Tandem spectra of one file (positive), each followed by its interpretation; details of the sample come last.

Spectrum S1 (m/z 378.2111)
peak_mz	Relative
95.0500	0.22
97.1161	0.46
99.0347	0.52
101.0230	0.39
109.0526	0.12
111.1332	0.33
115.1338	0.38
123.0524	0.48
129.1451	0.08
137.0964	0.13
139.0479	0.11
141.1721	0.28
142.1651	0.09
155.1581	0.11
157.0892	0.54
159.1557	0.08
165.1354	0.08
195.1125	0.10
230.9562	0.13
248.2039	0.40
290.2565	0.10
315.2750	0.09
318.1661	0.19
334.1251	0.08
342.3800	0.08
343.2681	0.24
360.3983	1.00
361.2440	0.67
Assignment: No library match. No confident formula. Fragments with one fitting formula: 137.0964 C9H13O+, 101.0230 C4H5O3+. Eluted at 10.6 min.

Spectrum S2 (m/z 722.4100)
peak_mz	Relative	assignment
213.0818	0.04
532.2380	1.00	C28H35N3NaO6+ loss of C14H22
533.2697	0.28
703.6505	0.04
704.4628	0.09
705.4537	0.30
Assignment: C42H57N3NaO6+; most likely C42H57N3O6 as [M+Na]+. No structure assigned. Class: Benzene and substituted derivatives. This scan alone may not settle the call. Eluted at 10.9 min.
Candidates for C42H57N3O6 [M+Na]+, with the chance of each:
Antioxidant TH-1790, Cc1cc(C(C)(C)C)c(O)c(C)c1Cn1c(=O)n(Cc2c(C)cc(C(C)(C)C)c(O)c2C)c(=O)n(Cc2c(C)cc(C(C)(C)C)c(O)c2C)c1=O, p=0.30
CCc1cc(Cn2c(=O)n(Cc3cc(CC)c(O)c(C(C)(C)C)c3)c(=O)n(Cc3cc(CC)c(O)c(C(C)(C)C)c3)c2=O)cc(C(C)(C)C)c1O, p=0.03
CC(C)c1cc(Cn2c(=O)n(Cc3cc(C(C)C)c(O)c(C(C)C)c3)c(=O)n(Cc3cc(C(C)C)c(O)c(C(C)C)c3)c2=O)cc(C(C)C)c1O, p=0.03
something else, p=0.64

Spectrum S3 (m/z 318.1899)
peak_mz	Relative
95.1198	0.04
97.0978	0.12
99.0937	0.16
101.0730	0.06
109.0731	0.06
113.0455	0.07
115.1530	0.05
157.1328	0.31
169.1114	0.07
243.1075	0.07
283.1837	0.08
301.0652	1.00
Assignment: Ion formula C15H28NO6+; adduct and structure open. This scan alone may not settle the call. Some main peaks are unassigned, so the spectrum may be mixed. Eluted at 11.0 min.

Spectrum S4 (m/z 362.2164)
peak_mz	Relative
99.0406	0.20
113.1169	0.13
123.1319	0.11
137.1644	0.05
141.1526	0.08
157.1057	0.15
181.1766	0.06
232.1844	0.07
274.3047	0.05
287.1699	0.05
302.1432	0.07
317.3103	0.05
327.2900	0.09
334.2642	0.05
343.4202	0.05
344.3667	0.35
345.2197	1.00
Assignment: Ion formula C17H32NO7+; adduct and structure open. This scan alone may not settle the call. Eluted at 11.5 min.

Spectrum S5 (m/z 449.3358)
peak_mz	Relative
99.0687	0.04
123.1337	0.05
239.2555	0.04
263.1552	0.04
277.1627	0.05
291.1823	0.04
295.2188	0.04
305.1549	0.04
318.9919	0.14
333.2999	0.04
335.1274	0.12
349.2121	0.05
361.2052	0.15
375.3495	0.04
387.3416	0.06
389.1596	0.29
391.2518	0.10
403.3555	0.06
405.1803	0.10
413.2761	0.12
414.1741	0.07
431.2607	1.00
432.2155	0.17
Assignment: Best ion formula, uncertain: C26H45N2O4+. This scan alone may not settle the call. Eluted at 11.6 min.

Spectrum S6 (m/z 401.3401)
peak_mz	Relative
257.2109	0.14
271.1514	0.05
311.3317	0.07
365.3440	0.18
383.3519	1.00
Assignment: Ion formula C27H45O2+; adduct and structure open. This scan alone may not settle the call. Some main peaks are unassigned, so the spectrum may be mixed. Eluted at 11.6 min.

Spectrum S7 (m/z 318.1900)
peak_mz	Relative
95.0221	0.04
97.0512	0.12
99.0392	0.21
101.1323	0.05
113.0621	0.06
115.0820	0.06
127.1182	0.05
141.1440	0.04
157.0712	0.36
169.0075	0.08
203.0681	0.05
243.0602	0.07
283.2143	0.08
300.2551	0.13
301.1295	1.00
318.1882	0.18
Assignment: Ion formula C15H28NO6+; adduct and structure open. This scan alone may not settle the call. Some main peaks are unassigned, so the spectrum may be mixed. Eluted at 11.8 min.

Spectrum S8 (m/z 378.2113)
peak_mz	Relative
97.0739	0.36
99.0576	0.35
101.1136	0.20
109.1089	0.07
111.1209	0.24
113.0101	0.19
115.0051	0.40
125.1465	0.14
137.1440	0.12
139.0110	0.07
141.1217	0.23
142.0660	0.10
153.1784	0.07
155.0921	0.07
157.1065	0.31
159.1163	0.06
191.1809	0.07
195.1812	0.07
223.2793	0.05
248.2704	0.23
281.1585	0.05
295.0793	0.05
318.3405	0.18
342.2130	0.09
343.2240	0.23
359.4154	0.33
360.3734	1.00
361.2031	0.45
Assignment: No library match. No confident formula. Fragments with one fitting formula: 159.1163 C12H15+, 155.0921 C6H11N4O+. Eluted at 11.9 min.

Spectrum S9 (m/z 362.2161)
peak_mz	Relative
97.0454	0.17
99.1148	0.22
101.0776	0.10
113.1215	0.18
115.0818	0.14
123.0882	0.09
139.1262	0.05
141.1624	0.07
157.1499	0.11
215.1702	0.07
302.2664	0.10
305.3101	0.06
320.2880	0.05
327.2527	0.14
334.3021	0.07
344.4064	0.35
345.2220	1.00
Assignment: Ion formula C17H32NO7+; adduct and structure open. This scan alone may not settle the call. Eluted at 11.9 min.

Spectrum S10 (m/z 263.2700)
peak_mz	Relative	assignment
104.9919	0.11
132.1380	1.00	C7H18NO+ loss of C7H17NO
245.1161	0.04
245.1527	0.08
245.2259	0.04
Assignment: Best ion formula, uncertain: C14H35N2O2+. Eluted at 12.0 min.

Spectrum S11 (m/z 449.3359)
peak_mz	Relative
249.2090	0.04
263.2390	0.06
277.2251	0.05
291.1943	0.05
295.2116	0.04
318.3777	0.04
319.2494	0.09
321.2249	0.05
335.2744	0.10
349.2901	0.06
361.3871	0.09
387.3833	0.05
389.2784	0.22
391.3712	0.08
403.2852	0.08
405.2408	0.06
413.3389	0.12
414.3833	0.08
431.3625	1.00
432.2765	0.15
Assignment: Ion formula C26H45N2O4+; adduct and structure open. This scan alone may not settle the call. Eluted at 12.1 min.

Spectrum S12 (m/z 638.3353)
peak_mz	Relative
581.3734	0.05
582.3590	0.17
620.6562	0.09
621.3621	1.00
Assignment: Best ion formula, uncertain: C33H54NO7P2+. Another ion of the same compound would help confirm this. Some main peaks are unassigned, so the spectrum may be mixed. Eluted at 12.3 min.

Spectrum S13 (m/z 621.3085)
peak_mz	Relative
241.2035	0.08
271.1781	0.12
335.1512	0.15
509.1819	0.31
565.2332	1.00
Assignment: Ion formula C33H51O7P2+; adduct and structure open. This scan alone may not settle the call. Some main peaks are unassigned, so the spectrum may be mixed. Eluted at 12.4 min.

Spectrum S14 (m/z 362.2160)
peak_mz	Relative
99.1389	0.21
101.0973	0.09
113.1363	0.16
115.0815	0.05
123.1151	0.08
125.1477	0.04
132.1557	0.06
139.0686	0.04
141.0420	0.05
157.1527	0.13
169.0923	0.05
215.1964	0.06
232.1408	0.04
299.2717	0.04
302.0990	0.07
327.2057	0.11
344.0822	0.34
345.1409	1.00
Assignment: Ion formula C17H32NO7+; adduct and structure open. This scan alone may not settle the call. Eluted at 12.4 min.

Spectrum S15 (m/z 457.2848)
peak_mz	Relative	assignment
345.1606	0.54	C20H26O3P+ loss of C8H16
401.2229	1.00	C24H34O3P+ loss of C4H8
457.2850	0.42	C28H42O3P+ precursor
Assignment: C28H42O3P+; most likely C28H41O3P as [M+H]+. No structure assigned. Eluted at 12.5 min.
Candidates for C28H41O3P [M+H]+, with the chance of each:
CC(C)(C)c1cc(C(C)(C)C)c2op(O)oc3c(C(C)(C)C)cc(C(C)(C)C)cc3c2c1, p=0.27
something else, p=0.73

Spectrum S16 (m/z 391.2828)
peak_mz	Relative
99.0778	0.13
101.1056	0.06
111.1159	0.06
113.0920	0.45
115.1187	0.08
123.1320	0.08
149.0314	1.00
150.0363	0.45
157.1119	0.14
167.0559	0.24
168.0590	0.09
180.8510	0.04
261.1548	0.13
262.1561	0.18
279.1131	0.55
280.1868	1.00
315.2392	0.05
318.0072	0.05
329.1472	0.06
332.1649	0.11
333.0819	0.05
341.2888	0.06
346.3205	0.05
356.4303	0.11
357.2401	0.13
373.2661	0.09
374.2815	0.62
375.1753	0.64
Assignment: Best ion formula, uncertain: C24H39O4+. Some main peaks are unassigned, so the spectrum may be mixed. Eluted at 12.5 min.

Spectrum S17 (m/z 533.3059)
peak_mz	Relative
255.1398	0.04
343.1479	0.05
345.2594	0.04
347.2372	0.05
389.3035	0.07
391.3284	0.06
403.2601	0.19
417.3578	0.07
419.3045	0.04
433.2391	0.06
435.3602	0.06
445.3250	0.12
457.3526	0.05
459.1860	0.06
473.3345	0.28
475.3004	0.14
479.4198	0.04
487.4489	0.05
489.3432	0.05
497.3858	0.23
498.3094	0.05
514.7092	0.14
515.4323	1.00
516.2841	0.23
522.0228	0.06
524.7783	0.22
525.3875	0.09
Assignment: Best ion formula, uncertain: C30H45O8+. This scan alone may not settle the call. Eluted at 12.6 min.

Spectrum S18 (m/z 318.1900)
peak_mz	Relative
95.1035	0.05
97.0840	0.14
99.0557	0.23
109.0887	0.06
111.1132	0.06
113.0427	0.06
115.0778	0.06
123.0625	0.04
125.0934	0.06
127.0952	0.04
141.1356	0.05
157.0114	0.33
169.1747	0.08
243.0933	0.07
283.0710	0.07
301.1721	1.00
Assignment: Ion formula C15H28NO6+; adduct and structure open. This scan alone may not settle the call. Some main peaks are unassigned, so the spectrum may be mixed. Eluted at 12.7 min.

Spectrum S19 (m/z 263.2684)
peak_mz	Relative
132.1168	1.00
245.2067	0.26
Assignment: Best ion formula, uncertain: C14H35N2O2+. This scan alone may not settle the call. Some main peaks are unassigned, so the spectrum may be mixed. Eluted at 12.7 min.

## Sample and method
Organism: Homo sapiens
Mass spectrometer: LTQ Velos ETD
Preparation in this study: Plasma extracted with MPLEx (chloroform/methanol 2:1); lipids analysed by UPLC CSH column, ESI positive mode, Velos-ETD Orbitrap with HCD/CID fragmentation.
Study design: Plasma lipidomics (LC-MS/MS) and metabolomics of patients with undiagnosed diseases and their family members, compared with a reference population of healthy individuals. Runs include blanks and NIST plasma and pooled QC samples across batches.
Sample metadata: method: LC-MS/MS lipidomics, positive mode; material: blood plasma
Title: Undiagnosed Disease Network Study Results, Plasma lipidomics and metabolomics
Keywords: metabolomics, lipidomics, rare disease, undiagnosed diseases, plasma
